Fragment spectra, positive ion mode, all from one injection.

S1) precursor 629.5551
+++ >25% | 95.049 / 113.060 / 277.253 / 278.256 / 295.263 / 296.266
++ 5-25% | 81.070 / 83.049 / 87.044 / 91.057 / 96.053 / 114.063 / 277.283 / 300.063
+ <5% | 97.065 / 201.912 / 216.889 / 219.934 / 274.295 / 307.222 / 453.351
Ion formula probably C37H74NO6+. What was isolated is the M+1 isotope of that ion. (p = 0.75). Retention time: 15.5 min.

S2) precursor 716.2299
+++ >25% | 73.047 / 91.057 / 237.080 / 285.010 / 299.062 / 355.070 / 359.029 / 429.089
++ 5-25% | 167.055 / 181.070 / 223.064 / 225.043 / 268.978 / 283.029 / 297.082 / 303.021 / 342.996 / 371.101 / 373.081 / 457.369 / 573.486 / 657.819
Reads as siloxane background ion. (p = 0.95). Retention time: 15.5 min.

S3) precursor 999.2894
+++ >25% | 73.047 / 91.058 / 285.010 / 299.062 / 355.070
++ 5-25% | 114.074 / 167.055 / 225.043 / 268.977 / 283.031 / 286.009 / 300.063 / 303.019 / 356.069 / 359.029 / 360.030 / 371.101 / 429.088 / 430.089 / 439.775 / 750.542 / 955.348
Reads as siloxane background ion. (p = 0.95). Retention time: 15.2 min.

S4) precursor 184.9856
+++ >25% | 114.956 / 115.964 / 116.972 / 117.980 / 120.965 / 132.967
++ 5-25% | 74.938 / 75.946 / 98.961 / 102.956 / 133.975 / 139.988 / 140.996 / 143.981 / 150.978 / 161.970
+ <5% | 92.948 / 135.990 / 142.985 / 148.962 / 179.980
Reads as inorganic or metal-containing ion. (p = 0.80). Retention time: 15.7 min.

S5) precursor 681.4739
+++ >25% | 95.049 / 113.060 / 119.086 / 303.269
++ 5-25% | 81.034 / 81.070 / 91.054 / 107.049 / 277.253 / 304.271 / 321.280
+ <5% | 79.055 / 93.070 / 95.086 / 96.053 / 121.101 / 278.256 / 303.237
Tentative formulas, best first: C42H65O7+, score 0.69. Top candidate: [M+H]+ of C42H64O7. If C42H65O7+: assigned ions: 321.280 C21H37O2+, 303.269 C21H35O+, 277.253 C19H33O+, 119.086 C9H11+, 113.060 C6H9O2+, 107.049 C7H7O+, 95.049 C6H7O+, 91.054 C7H7+, 81.070 C6H9+, 81.034 C5H5O+. Retention time: 15.7 min.

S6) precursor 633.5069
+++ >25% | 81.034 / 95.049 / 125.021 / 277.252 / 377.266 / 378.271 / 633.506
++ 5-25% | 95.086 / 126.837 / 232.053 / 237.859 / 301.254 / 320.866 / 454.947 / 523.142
Ion formula probably C37H70NaO6+. This scan alone may not settle the call. (p = 0.72). Retention time: 15.6 min.
Fragment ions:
m/z 81.034 C5H5O+
m/z 95.049 C6H7O+
m/z 95.086 C7H11+
m/z 125.021 C4H6NaO3+
m/z 277.252 C19H33O+
m/z 301.254 C21H33O+
m/z 377.266 C21H38NaO4+
m/z 633.506 precursor

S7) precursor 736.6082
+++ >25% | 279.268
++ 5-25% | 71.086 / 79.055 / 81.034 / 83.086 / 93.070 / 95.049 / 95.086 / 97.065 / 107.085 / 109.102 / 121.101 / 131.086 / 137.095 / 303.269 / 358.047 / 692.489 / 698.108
Tentative formulas, best first: C44H82NO7+, score 0.47. Small ions: 131.086 C10H11+, 121.101 C9H13+, 109.102 C8H13+, 107.085 C8H11+, 97.065 C6H9O+, 95.086 C7H11+, 95.049 C6H7O+, 93.070 C7H9+, 83.086 C6H11+, 81.034 C5H5O+, 79.055 C6H7+, 71.086 C5H11+. Retention time: 15.6 min.

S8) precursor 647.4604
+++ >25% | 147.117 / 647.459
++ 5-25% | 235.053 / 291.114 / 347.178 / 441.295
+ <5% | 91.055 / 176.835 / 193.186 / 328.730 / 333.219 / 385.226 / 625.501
Tentatively Irgafos 168, CC(C)(C)c1ccc(OP(Oc2ccc(C(C)(C)C)cc2C(C)(C)C)Oc2ccc(C(C)(C)C)cc2C(C)(C)C)c(C(C)(C)C)c1 (C42H63O3P, [M+H]+). Likely class: Benzene and substituted derivatives. (p = 0.57). Retention time: 15.7 min.
Ranked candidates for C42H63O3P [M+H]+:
Irgafos 168, CC(C)(C)c1ccc(OP(Oc2ccc(C(C)(C)C)cc2C(C)(C)C)Oc2ccc(C(C)(C)C)cc2C(C)(C)C)c(C(C)(C)C)c1: 57%
tris(3,5-ditert-butylphenyl) phosphite, CC(C)(C)c1cc(OP(Oc2cc(C(C)(C)C)cc(C(C)(C)C)c2)Oc2cc(C(C)(C)C)cc(C(C)(C)C)c2)cc(C(C)(C)C)c1: 3%
tris(2,5-ditert-butylphenyl) phosphite, CC(C)(C)c1ccc(C(C)(C)C)c(OP(Oc2cc(C(C)(C)C)ccc2C(C)(C)C)Oc2cc(C(C)(C)C)ccc2C(C)(C)C)c1: 3%
something else: 37%
Fragment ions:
m/z 91.055 C7H7+
m/z 147.117 C11H15+
m/z 235.053 C12H12O3P+
m/z 291.114 C16H20O3P+
m/z 347.178 C20H28O3P+
m/z 647.459 precursor

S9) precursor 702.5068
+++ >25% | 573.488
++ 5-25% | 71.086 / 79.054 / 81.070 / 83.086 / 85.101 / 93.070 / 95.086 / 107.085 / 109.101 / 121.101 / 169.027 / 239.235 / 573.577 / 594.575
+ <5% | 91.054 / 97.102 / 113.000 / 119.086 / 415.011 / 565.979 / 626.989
[M+NH4]+ of C38H69O8P; a weak lead is CCC=CCC=CCC=CCCCCCCCC(=O)OC(COC(=O)CCCCCCCCCCCCCCC)COP(=O)(O)OC or something close to it. Likely class: Glycerophospholipids. (p = 0.60). Retention time: 15.0 min.
Ranked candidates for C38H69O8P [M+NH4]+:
CCC=CCC=CCC=CCCCCCCCC(=O)OC(COC(=O)CCCCCCCCCCCCCCC)COP(=O)(O)OC: 60%
CCC=CCC=CCC=CCCCCCCCC(=O)OCC(COP(=O)(O)OC)OC(=O)CCCCCCCCCCCCCCC (in silico): 4%
something else: 36%
Fragment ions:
m/z 71.086 C5H11+
m/z 79.054 C6H7+
m/z 81.070 C6H9+
m/z 83.086 C6H11+
m/z 85.101 C6H13+
m/z 91.054 C7H7+
m/z 93.070 C7H9+
m/z 95.086 C7H11+
m/z 97.102 C7H13+
m/z 107.085 C8H11+
m/z 109.101 C8H13+
m/z 113.000 CH6O4P+
m/z 119.086 C9H11+
m/z 121.101 C9H13+
m/z 169.027 C4H10O5P+
m/z 573.488 C37H65O4+ loss of CH8NO4P

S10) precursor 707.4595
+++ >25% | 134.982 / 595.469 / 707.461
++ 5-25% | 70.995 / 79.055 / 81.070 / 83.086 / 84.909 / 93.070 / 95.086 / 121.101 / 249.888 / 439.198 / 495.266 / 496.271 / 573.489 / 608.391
Small ions: 121.101 C9H13+, 95.086 C7H11+, 93.070 C7H9+, 81.070 C6H9+, 79.055 C6H7+. Retention time: 15.2 min.

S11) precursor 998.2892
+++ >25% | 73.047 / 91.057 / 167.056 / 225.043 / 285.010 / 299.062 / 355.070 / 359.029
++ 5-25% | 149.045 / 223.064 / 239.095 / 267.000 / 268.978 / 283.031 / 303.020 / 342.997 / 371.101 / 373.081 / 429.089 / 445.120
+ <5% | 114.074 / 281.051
Reads as siloxane background ion. (p = 0.95). Retention time: 15.2 min.

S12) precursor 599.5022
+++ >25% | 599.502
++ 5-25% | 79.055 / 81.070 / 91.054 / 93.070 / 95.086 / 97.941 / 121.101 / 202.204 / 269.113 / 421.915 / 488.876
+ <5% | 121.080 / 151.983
Ion formula probably C37H68NaO4+. (p = 0.59). Retention time: 15.2 min.
Fragment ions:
m/z 79.055 C6H7+
m/z 81.070 C6H9+
m/z 91.054 C7H7+
m/z 93.070 C7H9+
m/z 95.086 C7H11+
m/z 121.101 C9H13+
m/z 599.502 precursor

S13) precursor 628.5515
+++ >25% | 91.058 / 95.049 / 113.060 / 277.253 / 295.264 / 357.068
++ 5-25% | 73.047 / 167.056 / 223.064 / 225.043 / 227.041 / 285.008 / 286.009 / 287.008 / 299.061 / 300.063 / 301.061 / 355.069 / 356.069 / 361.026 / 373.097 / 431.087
The ion is C37H74NO6+. This scan alone may not settle the call. Retention time: 15.5 min.

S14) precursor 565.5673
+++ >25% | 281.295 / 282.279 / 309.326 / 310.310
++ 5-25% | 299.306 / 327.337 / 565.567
Likely N-[2-(hexadecanoylamino)ethyl]octadecanamide, CCCCCCCCCCCCCCCCCC(=O)NCCNC(=O)CCCCCCCCCCCCCCC or a close isomer (C36H72N2O2, [M+H]+). (p = 0.73). Retention time: 15.0 min.
Ranked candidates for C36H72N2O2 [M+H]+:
N-[2-(hexadecanoylamino)ethyl]octadecanamide, CCCCCCCCCCCCCCCCCC(=O)NCCNC(=O)CCCCCCCCCCCCCCC: 73%
something else: 27%
Fragment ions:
m/z 281.295 C18H37N2+
m/z 282.279 C18H36NO+
m/z 299.306 C18H39N2O+
m/z 309.326 C20H41N2+
m/z 310.310 C20H40NO+
m/z 327.337 C20H43N2O+
m/z 565.567 precursor

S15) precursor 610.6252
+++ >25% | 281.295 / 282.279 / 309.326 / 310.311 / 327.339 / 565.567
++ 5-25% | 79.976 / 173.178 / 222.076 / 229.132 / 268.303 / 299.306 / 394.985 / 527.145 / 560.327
Tentative formulas, best first: C38H80N3O2+, score 0.74. Top candidate: [M+H]+ of C38H79N3O2. If C38H80N3O2+: peaks explained: 565.567 C36H73N2O2+, 310.311 C20H40NO+, 309.326 C20H41N2+, 299.306 C18H39N2O+, 282.279 C18H36NO+, 281.295 C18H37N2+. Losses from the precursor: C2H7N to 565.567. Retention time: 14.9 min.

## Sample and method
MS platform: Q Exactive
Method: C18 chromatography, positive mode, Q Exactive
Run type: blank
Study: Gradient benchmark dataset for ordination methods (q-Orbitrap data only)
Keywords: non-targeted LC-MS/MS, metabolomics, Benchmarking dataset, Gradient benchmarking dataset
